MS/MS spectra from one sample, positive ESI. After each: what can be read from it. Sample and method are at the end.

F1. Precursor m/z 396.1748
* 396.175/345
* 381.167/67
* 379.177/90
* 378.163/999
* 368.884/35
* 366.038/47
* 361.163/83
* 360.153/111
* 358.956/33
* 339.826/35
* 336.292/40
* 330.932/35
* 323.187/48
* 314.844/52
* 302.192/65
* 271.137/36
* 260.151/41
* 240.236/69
Ion formula probably C21H28ClFNO3+. Another ion of the same compound would help confirm this. Estimated probability 0.79. Eluted at 4.9 min.

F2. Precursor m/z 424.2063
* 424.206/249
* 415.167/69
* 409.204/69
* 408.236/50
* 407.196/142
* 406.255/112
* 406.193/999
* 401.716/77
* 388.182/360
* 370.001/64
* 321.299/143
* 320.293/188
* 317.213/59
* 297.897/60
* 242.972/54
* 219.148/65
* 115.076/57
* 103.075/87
Ranked ion formulas (unconfirmed): C24H30N3O2S+ (score 0.13, explains 43%). Precursor loses H2O to 406.193, 2 H2O to 388.182. Eluted at 5.7 min.

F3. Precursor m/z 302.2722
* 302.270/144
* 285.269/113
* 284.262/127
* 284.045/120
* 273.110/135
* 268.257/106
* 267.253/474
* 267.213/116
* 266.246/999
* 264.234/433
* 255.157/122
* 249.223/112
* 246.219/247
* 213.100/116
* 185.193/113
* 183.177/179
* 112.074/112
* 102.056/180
Ion formula probably C17H36NO3+. A better scan would help confirm this. Eluted at 4.5 min.

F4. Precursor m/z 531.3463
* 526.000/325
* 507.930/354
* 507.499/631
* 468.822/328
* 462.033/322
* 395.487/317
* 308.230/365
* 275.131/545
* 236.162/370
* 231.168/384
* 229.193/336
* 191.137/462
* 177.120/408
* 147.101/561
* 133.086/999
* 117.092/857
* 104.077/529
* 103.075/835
No annotation. Eluted at 5.3 min.

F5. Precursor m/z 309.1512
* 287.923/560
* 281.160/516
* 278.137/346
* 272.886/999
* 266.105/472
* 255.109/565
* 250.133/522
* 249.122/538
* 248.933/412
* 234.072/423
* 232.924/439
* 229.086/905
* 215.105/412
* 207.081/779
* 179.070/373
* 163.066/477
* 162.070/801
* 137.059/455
Ion formula probably C20H21O3+. A better scan would help confirm this. Eluted at 4.8 min.

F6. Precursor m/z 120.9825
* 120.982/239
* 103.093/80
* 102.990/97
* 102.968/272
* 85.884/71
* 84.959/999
Likely inorganic or metal-containing ion. A better scan would help confirm this. Estimated probability 0.63. Eluted at 4.4 min.

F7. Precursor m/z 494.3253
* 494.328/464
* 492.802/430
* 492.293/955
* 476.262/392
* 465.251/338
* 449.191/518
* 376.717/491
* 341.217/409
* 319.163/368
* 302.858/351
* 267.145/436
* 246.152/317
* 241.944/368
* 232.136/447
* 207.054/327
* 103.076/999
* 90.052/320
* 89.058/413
Fragments with one fitting formula: 89.058 C4H9O2+. Often a marker: 89.058 (polyethylene glycol unit); isomers are possible. Eluted at 4.3 min.

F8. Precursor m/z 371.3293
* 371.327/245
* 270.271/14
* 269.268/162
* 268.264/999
Ion formula probably C21H43N2O3+. Estimated probability 0.77. Eluted at 5.2 min.

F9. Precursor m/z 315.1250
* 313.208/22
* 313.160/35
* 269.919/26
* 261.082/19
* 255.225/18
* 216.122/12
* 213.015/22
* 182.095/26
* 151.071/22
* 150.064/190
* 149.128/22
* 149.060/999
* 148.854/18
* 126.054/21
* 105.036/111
Likely Diethylene glycol dibenzoate, O=C(OCCOCCOC(=O)c1ccccc1)c1ccccc1 (C18H18O5, [M+H]+). Estimated probability 0.87. Eluted at 5.4 min.
Possible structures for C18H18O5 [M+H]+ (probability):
Diethylene glycol dibenzoate, O=C(OCCOCCOC(=O)c1ccccc1)c1ccccc1 (0.87)
other (0.13)

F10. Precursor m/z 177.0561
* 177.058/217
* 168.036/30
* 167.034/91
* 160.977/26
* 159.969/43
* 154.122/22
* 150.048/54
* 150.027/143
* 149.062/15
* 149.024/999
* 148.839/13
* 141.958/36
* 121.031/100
Ion formula C10H9O3+; adduct and structure open. A better scan would help confirm this. Estimated probability 0.97. Eluted at 4.7 min.
Possible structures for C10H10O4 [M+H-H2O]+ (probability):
Monoethyl phthalate, CCOC(=O)c1ccccc1C(=O)O (0.32)
other (0.68)

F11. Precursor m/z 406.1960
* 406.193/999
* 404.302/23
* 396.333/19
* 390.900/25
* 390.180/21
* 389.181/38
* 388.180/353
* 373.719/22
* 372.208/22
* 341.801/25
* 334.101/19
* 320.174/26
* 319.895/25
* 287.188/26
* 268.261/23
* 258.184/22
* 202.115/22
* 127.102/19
Ranked ion formulas (unconfirmed): C24H28N3OS+ (score 0.22, explains 51%). Eluted at 5.7 min.

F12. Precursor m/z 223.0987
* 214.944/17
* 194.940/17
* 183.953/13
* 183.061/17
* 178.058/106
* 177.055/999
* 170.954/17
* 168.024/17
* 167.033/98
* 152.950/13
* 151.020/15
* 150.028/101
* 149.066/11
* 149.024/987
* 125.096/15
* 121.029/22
Likely Diethyl phthalate, CCOC(=O)c1ccccc1C(=O)OCC (C12H14O4, [M+H]+). A better scan would help confirm this. Estimated probability 0.75. Eluted at 4.7 min.
Possible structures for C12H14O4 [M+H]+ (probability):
Diethyl phthalate, CCOC(=O)c1ccccc1C(=O)OCC (0.75)
other (0.25)

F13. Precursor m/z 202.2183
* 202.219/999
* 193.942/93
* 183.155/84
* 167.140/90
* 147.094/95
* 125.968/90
Ion formula probably C12H28NO+. A better scan would help confirm this. Eluted at 4.3 min.

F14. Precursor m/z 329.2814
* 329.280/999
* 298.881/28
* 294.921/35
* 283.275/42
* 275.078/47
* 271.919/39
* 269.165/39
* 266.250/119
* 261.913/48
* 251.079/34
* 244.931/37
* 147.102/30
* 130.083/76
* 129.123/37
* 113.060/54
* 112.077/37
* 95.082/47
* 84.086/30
Ion formula probably C18H37N2O3+. A better scan would help confirm this. Eluted at 4.6 min.

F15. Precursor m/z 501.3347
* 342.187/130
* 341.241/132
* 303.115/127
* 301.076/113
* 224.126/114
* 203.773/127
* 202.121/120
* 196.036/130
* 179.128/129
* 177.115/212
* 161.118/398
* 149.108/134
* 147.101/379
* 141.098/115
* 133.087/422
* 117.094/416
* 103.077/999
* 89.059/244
Fragments with one fitting formula: 103.077 C5H11O2+, 89.059 C4H9O2+. Often a marker: 89.059 (polyethylene glycol unit); isomers are possible. Eluted at 4.5 min.

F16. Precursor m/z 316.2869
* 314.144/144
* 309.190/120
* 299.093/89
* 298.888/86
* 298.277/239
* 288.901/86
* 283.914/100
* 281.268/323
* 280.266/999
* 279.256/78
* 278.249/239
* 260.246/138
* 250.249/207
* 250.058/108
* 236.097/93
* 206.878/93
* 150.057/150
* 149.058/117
Ion formula probably C18H38NO3+. Eluted at 4.8 min.

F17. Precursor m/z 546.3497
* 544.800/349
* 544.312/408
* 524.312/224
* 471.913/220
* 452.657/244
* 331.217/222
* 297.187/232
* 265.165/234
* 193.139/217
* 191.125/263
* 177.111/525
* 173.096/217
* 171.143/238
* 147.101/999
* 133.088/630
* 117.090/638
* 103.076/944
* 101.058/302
Ion formula probably C24H52NO12+. Estimated probability 0.53. Eluted at 5.1 min.

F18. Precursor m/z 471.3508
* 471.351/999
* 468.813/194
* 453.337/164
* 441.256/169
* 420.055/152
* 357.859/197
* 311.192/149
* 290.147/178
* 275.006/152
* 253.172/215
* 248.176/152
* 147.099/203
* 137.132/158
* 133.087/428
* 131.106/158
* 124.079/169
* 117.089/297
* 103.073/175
Ion formula probably C30H47O4+. A better scan would help confirm this. Eluted at 4.4 min.

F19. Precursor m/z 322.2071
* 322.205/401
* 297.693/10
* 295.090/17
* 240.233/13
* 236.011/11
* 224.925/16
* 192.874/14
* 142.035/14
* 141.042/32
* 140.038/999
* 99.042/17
[M+H]+ of C15H31NO4S; probably 2-[dodecanoyl(methyl)amino]ethanesulfonic acid, CCCCCCCCCCCC(=O)N(C)CCS(=O)(=O)O or a near isomer. Class: Fatty Acyls. Estimated probability 0.77. Eluted at 4.9 min.
Possible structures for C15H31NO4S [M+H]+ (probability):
2-[dodecanoyl(methyl)amino]ethanesulfonic acid, CCCCCCCCCCCC(=O)N(C)CCS(=O)(=O)O (0.77)
other (0.23)

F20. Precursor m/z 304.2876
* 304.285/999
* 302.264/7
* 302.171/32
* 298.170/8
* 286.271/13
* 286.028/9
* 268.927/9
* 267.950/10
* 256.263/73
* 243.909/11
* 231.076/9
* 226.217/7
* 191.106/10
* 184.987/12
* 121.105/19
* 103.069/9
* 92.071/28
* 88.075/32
Ion formula probably C17H38NO3+. A better scan would help confirm this. Estimated probability 0.81. Eluted at 5.1 min.

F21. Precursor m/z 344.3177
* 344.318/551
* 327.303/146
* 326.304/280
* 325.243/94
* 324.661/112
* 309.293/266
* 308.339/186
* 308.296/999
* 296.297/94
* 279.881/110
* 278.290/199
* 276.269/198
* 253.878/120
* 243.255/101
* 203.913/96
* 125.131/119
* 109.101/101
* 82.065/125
Ion formula probably C20H42NO3+. Estimated probability 0.86. Eluted at 5.4 min.

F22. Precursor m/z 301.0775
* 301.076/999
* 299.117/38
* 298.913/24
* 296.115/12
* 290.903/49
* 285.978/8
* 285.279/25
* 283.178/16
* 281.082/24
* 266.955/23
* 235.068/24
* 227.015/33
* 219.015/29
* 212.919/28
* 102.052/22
Ion formula probably C18H15NaOP+. Another ion of the same compound would help confirm this. Eluted at 4.5 min.

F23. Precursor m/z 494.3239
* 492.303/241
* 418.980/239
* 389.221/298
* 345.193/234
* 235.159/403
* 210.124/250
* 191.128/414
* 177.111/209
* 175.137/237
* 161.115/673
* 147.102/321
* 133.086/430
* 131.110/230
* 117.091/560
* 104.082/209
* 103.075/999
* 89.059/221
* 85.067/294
Ranked ion formulas (unconfirmed): C26H44N3O6+ (score 0.13, explains 83%). Fragments with one fitting formula: 89.059 C4H9O2+. Often a marker: 89.059 (polyethylene glycol unit); isomers are possible. Eluted at 5.6 min.

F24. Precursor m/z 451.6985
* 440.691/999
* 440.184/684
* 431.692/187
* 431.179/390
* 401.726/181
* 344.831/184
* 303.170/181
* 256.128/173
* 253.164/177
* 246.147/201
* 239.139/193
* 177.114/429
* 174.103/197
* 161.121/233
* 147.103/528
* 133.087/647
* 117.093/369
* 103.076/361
Precursor loses HF to 431.692. Fragments with one fitting formula: 117.093 C6H13O2+. Eluted at 4.6 min.

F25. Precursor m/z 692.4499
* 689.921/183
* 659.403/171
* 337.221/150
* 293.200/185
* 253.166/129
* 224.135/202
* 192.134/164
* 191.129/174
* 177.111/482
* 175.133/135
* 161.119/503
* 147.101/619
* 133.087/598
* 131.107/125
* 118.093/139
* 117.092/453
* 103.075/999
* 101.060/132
Ranked ion formulas (unconfirmed): C35H67NO10P+ (score 0.32, explains 92%). Eluted at 5.4 min.

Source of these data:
Sample origin: Homo sapiens
Instrument: maXis
Preparation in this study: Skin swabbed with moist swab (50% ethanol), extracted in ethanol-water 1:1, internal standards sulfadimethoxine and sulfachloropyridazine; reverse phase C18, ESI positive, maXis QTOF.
Material: facial skin swab
Clinical group: healthy
Method: C18 reverse phase, ESI positive, maXis
Extract: ethanol-water 1:1
Data set: Shiseido skin samples
Keywords: skin, beauty products
Repository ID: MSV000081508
